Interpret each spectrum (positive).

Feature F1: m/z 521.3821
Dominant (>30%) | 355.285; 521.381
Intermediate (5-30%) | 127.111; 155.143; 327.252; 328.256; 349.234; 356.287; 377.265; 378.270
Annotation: Peaks explained: 355.285 C21H39O4+, 327.252 C19H35O4+, 127.111 C8H15O+. Best ion formula, uncertain: C29H54NaO6+. Elutes at 10.1 min.

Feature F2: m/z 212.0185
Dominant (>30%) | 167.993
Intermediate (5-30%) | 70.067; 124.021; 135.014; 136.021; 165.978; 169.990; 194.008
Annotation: Losses from the precursor: H2O to 194.008. [M+H]+ of C9H9NOS2, probably 2-(1,3-benzothiazol-2-ylsulfanyl)ethanol, OCCSc1nc2ccccc2s1. Likely class: Benzothiazoles. (p = 0.73). Elutes at 6.6 min.
Structure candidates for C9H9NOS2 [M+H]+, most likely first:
- 2-(1,3-benzothiazol-2-ylsulfanyl)ethanol, OCCSc1nc2ccccc2s1: 73%
- 1-(1,3-benzothiazol-2-ylsulfanyl)ethanol, CC(O)Sc1nc2ccccc2s1: 3%
- 2-(2,1-benzothiazol-3-ylsulfanyl)ethanol, OCCSc1snc2ccccc12: 3%
- other: 21%

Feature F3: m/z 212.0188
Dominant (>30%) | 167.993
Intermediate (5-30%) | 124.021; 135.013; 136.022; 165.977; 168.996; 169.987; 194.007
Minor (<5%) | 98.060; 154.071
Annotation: Losses from the precursor: H2O to 194.007, C2H6O to 165.977. Fragments: 167.993 C7H6NS2+, 165.977 C7H4NS2+, 136.022 C7H6NS+, 124.021 C6H6NS+, 98.060 C5H8NO+. [M+H]+ of C9H9NOS2, probably 2-(1,3-benzothiazol-2-ylsulfanyl)ethanol, OCCSc1nc2ccccc2s1. Likely class: Benzothiazoles. (p = 0.73). Elutes at 5.4 min.
Structure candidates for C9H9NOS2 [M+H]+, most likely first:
- 2-(1,3-benzothiazol-2-ylsulfanyl)ethanol, OCCSc1nc2ccccc2s1: 73%
- 1-(1,3-benzothiazol-2-ylsulfanyl)ethanol, CC(O)Sc1nc2ccccc2s1: 3%
- 2-(2,1-benzothiazol-3-ylsulfanyl)ethanol, OCCSc1snc2ccccc12: 3%
- other: 21%

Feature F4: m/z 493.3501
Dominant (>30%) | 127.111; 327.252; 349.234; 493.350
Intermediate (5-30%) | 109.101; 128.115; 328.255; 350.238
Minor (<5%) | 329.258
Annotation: Fragments: 349.234 C19H34NaO4+, 327.252 C19H35O4+, 127.111 C8H15O+, 109.101 C8H13+. Best ion formula, uncertain: C27H50NaO6+. Elutes at 9.7 min.

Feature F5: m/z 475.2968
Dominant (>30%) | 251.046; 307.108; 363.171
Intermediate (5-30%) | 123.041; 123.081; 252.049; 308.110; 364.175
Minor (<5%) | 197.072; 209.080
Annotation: Main product ions: 363.171 C20H28O4P+, 307.108 C16H20O4P+, 251.046 C12H12O4P+, 123.081 C8H11O+. Ion C28H44O4P+, likely [M+H]+ of C28H43O4P; structure open. Likely class: Organic phosphoric acids and derivatives. (p = 0.88). Elutes at 8.2 min.
Structure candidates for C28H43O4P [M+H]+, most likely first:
- bis(2,4-ditert-butylphenyl) hydrogen phosphate, CC(C)(C)c1ccc(OP(=O)(O)Oc2ccc(C(C)(C)C)cc2C(C)(C)C)c(C(C)(C)C)c1: 30%
- bis(2,6-ditert-butylphenyl) hydrogen phosphate, CC(C)(C)c1cccc(C(C)(C)C)c1OP(=O)(O)Oc1c(C(C)(C)C)cccc1C(C)(C)C: 7%
- CC(C)(C)CC(C)(C)c1ccc(OP(=O)(O)Oc2ccc(C(C)(C)CC(C)(C)C)cc2)cc1: 4%
- bis(3,5-ditert-butylphenyl) hydrogen phosphate, CC(C)(C)c1cc(OP(=O)(O)Oc2cc(C(C)(C)C)cc(C(C)(C)C)c2)cc(C(C)(C)C)c1: 3%
- other: 56%

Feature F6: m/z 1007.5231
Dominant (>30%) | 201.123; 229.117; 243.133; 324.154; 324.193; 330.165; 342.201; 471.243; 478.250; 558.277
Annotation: No confident formula. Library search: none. Elutes at 3.7 min.

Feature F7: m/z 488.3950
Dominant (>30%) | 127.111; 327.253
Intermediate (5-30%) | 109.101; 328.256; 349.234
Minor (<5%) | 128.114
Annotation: Fragments: 327.253 C19H35O4+, 127.111 C8H15O+, 109.101 C8H13+. Best ion formula, uncertain: C27H54NO6+. Elutes at 9.7 min.

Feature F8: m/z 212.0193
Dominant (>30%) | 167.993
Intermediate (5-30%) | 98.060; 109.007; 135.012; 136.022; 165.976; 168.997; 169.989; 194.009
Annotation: Losses from the precursor: H2O to 194.009, C2H6O to 165.976. Ion C9H10NOS2+, likely [M+H]+ of C9H9NOS2; structure open. This spectrum alone may not be enough to confirm it. (p = 0.70). Elutes at 6.7 min.
Structure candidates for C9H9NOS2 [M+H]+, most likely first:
- 2-(1,3-benzothiazol-2-ylsulfanyl)ethanol, OCCSc1nc2ccccc2s1: 51%
- other: 49%

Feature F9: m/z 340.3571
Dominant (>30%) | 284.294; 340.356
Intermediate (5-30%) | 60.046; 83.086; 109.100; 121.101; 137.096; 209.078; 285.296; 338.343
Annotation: Losses from the precursor: C4H8 to 284.294. Peaks explained: 284.294 C18H38NO+, 121.101 C9H13+, 109.100 C8H13+, 83.086 C6H11+. Best ion formula, uncertain: C22H46NO+. (p = 0.83). Elutes at 9.3 min.
Structure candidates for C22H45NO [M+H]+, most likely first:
- Docosanamide, CCCCCCCCCCCCCCCCCCCCCC(N)=O: 34%
- 3-ethyl-3-nitrosoicosane, CCCCCCCCCCCCCCCCCC(CC)(CC)N=O: 4%
- other: 62%

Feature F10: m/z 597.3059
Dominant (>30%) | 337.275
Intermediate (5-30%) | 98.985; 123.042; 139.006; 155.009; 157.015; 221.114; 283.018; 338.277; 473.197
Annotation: The ion is C27H50O12P+. A better scan would help confirm this. Elutes at 6.2 min.

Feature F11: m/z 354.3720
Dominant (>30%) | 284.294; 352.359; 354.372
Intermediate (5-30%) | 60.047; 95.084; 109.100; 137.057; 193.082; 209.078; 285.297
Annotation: Best ion formula, uncertain: C23H48NO+. A better scan would help confirm this. Elutes at 9.9 min.

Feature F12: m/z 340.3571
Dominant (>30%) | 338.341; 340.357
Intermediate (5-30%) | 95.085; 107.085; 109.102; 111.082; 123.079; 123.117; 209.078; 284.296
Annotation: Assigned ions: 109.102 C8H13+, 95.085 C7H11+. The ion is C22H46NO+. Elutes at 9.9 min.

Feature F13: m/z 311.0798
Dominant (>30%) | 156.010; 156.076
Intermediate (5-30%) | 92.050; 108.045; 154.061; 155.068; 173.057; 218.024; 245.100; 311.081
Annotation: Fragment formulas: 218.024 C6H8N3O4S+, 156.076 C6H10N3O2+, 156.010 C6H6NO2S+, 154.061 C6H8N3O2+, 108.045 C6H6NO+, 92.050 C6H6N+. [M+H]+ of C12H14N4O4S, probably Sulfadimethoxine, COc1cc(NS(=O)(=O)c2ccc(N)cc2)nc(OC)n1. Likely class: Benzene and substituted derivatives. (p = 0.78). Elutes at 3.8 min.
Structure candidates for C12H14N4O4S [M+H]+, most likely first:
- Sulfadimethoxine, COc1cc(NS(=O)(=O)c2ccc(N)cc2)nc(OC)n1: 78%
- sulphamoprine, COc1cc(OC)nc(NS(=O)(=O)c2ccc(N)cc2)n1: 9%
- Sulfadoxine, COc1ncnc(NS(=O)(=O)c2ccc(N)cc2)c1OC: 5%
- other: 8%

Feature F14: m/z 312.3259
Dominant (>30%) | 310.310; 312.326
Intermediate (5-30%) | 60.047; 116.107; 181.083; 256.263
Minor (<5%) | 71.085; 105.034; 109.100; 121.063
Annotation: Losses from the precursor: C4H8 to 256.263. Peaks explained: 256.263 C16H34NO+, 116.107 C6H14NO+, 109.100 C8H13+, 71.085 C5H11+. Ion C20H42NO+, likely [M+H]+ of C20H41NO; structure open. Elutes at 8.9 min.

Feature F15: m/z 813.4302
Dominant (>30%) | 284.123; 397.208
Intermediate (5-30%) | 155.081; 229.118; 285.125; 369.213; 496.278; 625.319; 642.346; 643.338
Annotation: No confident formula. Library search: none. Elutes at 3.5 min.

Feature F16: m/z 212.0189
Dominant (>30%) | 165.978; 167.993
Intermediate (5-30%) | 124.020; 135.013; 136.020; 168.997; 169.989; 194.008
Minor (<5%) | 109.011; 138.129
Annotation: Losses from the precursor: H2O to 194.008. Assigned ions: 167.993 C7H6NS2+, 165.978 C7H4NS2+. [M+H]+ of C9H9NOS2, probably 2-(1,3-benzothiazol-2-ylsulfanyl)ethanol, OCCSc1nc2ccccc2s1. Likely class: Benzothiazoles. (p = 0.73). Elutes at 5.3 min.
Structure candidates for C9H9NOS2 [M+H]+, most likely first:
- 2-(1,3-benzothiazol-2-ylsulfanyl)ethanol, OCCSc1nc2ccccc2s1: 73%
- 1-(1,3-benzothiazol-2-ylsulfanyl)ethanol, CC(O)Sc1nc2ccccc2s1: 3%
- 2-(2,1-benzothiazol-3-ylsulfanyl)ethanol, OCCSc1snc2ccccc12: 3%
- other: 21%

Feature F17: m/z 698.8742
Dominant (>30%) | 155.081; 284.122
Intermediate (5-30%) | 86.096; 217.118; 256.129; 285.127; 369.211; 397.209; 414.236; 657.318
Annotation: By mass alone: 86.096 C5H12N+. No confident formula. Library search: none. Elutes at 3.4 min.

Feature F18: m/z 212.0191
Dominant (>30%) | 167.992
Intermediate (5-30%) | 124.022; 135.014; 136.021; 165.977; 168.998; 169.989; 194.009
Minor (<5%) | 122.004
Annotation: Losses from the precursor: H2O to 194.009, C2H6O to 165.977. Fragment formulas: 167.992 C7H6NS2+, 165.977 C7H4NS2+. [M+H]+ of C9H9NOS2, probably 2-(1,3-benzothiazol-2-ylsulfanyl)ethanol, OCCSc1nc2ccccc2s1. Likely class: Benzothiazoles. (p = 0.73). Elutes at 4.8 min.
Structure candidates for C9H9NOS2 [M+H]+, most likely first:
- 2-(1,3-benzothiazol-2-ylsulfanyl)ethanol, OCCSc1nc2ccccc2s1: 73%
- 1-(1,3-benzothiazol-2-ylsulfanyl)ethanol, CC(O)Sc1nc2ccccc2s1: 3%
- 2-(2,1-benzothiazol-3-ylsulfanyl)ethanol, OCCSc1snc2ccccc12: 3%
- other: 21%

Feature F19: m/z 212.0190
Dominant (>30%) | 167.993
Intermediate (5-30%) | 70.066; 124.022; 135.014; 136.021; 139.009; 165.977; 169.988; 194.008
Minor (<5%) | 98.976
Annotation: Losses from the precursor: H2O to 194.008, C2H6O to 165.977. Peaks explained: 167.993 C7H6NS2+, 165.977 C7H4NS2+. [M+H]+ of C9H9NOS2, probably 2-(1,3-benzothiazol-2-ylsulfanyl)ethanol, OCCSc1nc2ccccc2s1. Likely class: Benzothiazoles. (p = 0.72). Elutes at 6.0 min.
Structure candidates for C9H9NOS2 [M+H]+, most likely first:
- 2-(1,3-benzothiazol-2-ylsulfanyl)ethanol, OCCSc1nc2ccccc2s1: 72%
- 1-(1,3-benzothiazol-2-ylsulfanyl)ethanol, CC(O)Sc1nc2ccccc2s1: 3%
- 2-(2,1-benzothiazol-3-ylsulfanyl)ethanol, OCCSc1snc2ccccc12: 3%
- other: 22%

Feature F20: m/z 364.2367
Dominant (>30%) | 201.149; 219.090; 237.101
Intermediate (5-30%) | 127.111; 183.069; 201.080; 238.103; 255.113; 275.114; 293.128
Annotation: By mass alone: 127.111 C8H15O+. No confident formula. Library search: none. Elutes at 7.7 min.

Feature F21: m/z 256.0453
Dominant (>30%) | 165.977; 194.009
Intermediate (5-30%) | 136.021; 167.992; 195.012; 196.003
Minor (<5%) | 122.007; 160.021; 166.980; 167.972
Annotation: Peaks explained: 194.009 C9H8NS2+, 167.992 C7H6NS2+, 165.977 C7H4NS2+, 136.021 C7H6NS+. [M+H]+ of C11H13NO2S2, probably 2-[2-(1,3-benzothiazol-2-ylsulfanyl)ethoxy]ethanol, OCCOCCSc1nc2ccccc2s1. Likely class: Benzothiazoles. (p = 0.78). Elutes at 4.5 min.
Structure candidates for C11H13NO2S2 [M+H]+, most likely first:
- 2-[2-(1,3-benzothiazol-2-ylsulfanyl)ethoxy]ethanol, OCCOCCSc1nc2ccccc2s1: 78%
- other: 22%

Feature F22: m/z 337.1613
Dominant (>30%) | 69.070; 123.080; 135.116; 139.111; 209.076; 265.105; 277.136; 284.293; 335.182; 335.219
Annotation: Best ion formula, uncertain: C13H25N2O8+. This spectrum alone may not be enough to confirm it. Elutes at 9.7 min.

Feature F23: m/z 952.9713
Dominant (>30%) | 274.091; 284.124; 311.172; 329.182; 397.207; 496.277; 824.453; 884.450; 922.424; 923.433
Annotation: No confident formula. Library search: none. Elutes at 3.8 min.

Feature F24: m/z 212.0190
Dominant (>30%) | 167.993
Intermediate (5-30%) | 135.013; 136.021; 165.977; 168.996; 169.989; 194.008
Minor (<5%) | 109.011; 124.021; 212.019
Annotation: Losses from the precursor: H2O to 194.008, C2H6O to 165.977. Main product ions: 194.008 C9H8NS2+, 167.993 C7H6NS2+, 165.977 C7H4NS2+, 136.021 C7H6NS+. [M+H]+ of C9H9NOS2, probably 2-(1,3-benzothiazol-2-ylsulfanyl)ethanol, OCCSc1nc2ccccc2s1. Likely class: Benzothiazoles. (p = 0.73). Elutes at 4.3 min.
Structure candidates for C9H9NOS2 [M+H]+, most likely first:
- 2-(1,3-benzothiazol-2-ylsulfanyl)ethanol, OCCSc1nc2ccccc2s1: 73%
- 1-(1,3-benzothiazol-2-ylsulfanyl)ethanol, CC(O)Sc1nc2ccccc2s1: 3%
- 2-(2,1-benzothiazol-3-ylsulfanyl)ethanol, OCCSc1snc2ccccc12: 3%
- other: 21%

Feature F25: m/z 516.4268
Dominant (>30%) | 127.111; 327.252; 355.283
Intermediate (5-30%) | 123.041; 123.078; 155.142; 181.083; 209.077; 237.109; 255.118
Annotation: Ion C29H58NO6+, likely [M+NH4]+ of C29H54O6; structure open. A better scan would help confirm this. (p = 0.78). Elutes at 10.2 min.

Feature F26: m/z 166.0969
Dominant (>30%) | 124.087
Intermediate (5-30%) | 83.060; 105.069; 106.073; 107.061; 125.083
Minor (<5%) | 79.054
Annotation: Losses from the precursor: C2H2O to 124.087. Fragments: 124.087 C6H10N3+, 107.061 C6H7N2+, 83.060 C4H7N2+, 79.054 C6H7+. Best ion formula, uncertain: C8H12N3O+. (p = 0.63). Elutes at 9.7 min.

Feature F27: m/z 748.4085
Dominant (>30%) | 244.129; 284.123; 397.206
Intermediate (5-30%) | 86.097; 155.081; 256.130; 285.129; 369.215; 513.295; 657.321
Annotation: By mass alone: 155.081 C7H11N2O2+, 86.097 C5H12N+. No confident formula. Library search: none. Elutes at 3.6 min.

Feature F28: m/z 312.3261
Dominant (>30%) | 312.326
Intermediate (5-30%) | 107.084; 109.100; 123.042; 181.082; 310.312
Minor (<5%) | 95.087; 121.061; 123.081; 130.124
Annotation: Assigned ions: 109.100 C8H13+, 107.084 C8H11+. Best ion formula, uncertain: C20H42NO+. Elutes at 9.5 min.

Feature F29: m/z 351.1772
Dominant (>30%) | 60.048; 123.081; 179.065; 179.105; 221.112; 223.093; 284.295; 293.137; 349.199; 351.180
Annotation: By mass alone: 123.081 C8H11O+. No confident formula. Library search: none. Elutes at 9.9 min.

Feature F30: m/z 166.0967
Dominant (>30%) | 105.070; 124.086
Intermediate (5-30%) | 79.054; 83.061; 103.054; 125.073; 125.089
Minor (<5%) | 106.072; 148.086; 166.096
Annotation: Losses from the precursor: C2H2O to 124.086. Main product ions: 148.086 C8H10N3+, 124.086 C6H10N3+, 79.054 C6H7+. Best ion formula, uncertain: C8H12N3O+. (p = 0.63). Elutes at 10.2 min.

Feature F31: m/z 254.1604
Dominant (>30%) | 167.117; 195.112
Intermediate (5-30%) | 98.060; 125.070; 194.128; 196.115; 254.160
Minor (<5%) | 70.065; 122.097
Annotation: Main product ions: 195.112 C10H15N2O2+, 167.117 C9H15N2O+, 125.070 C6H9N2O+, 98.060 C5H8NO+. Tentatively Verpacamide A, NC(N)=NCCCC1NC(=O)C2CCCN2C1=O or a related isomer (C11H19N5O2, [M+H]+). Likely class: Carboxylic acids and derivatives. (p = 0.58). Elutes at 0.4 min.
Structure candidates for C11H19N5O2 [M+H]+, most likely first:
- Verpacamide A, NC(N)=NCCCC1NC(=O)C2CCCN2C1=O: 58%
- other: 42%

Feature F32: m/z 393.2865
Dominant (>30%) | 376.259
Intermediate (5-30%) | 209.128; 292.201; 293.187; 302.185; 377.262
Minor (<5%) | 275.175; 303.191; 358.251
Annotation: Losses from the precursor: NH3 to 376.259. Fragment formulas: 376.259 C21H34N3O3+, 292.201 C16H26N3O2+. [M+NH4]+ of C21H33N3O3; best candidate, uncertain: CC(C)(C)C(=O)Nc1cc(NC(=O)C(C)(C)C)cc(NC(=O)C(C)(C)C)c1. Likely class: Benzene and substituted derivatives. (p = 0.67). Elutes at 5.6 min.
Structure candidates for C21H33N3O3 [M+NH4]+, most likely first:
- CC(C)(C)C(=O)Nc1cc(NC(=O)C(C)(C)C)cc(NC(=O)C(C)(C)C)c1: 67%
- N-[3,5-bis(2-methylbutanoylamino)phenyl]-2-methylbutanamide, CCC(C)C(=O)Nc1cc(NC(=O)C(C)CC)cc(NC(=O)C(C)CC)c1: 5%
- other: 28%

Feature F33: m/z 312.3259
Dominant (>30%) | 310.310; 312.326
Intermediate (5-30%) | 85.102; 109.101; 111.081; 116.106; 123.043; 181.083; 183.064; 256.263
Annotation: Losses from the precursor: C4H8 to 256.263. Fragment formulas: 256.263 C16H34NO+, 109.101 C8H13+. Ion C20H42NO+, likely [M+H]+ of C20H41NO; structure open. Elutes at 10.0 min.

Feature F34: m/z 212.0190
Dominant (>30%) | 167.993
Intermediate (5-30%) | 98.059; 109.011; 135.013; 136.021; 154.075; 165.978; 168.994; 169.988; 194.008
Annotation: Losses from the precursor: H2O to 194.008, C2H6O to 165.978. Peaks explained: 194.008 C9H8NS2+, 167.993 C7H6NS2+, 165.978 C7H4NS2+. [M+H]+ of C9H9NOS2, probably 2-(1,3-benzothiazol-2-ylsulfanyl)ethanol, OCCSc1nc2ccccc2s1. Likely class: Benzothiazoles. (p = 0.73). Elutes at 5.9 min.
Structure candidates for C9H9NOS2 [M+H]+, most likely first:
- 2-(1,3-benzothiazol-2-ylsulfanyl)ethanol, OCCSc1nc2ccccc2s1: 73%
- 1-(1,3-benzothiazol-2-ylsulfanyl)ethanol, CC(O)Sc1nc2ccccc2s1: 3%
- 2-(2,1-benzothiazol-3-ylsulfanyl)ethanol, OCCSc1snc2ccccc12: 3%
- other: 21%

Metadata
Sample origin: Homo sapiens
Mass spectrometer: maXis
Sample: material: milk feed; method: C18 RP-UHPLC, positive mode, Bruker maXis; clinical group: preterm infant
Title: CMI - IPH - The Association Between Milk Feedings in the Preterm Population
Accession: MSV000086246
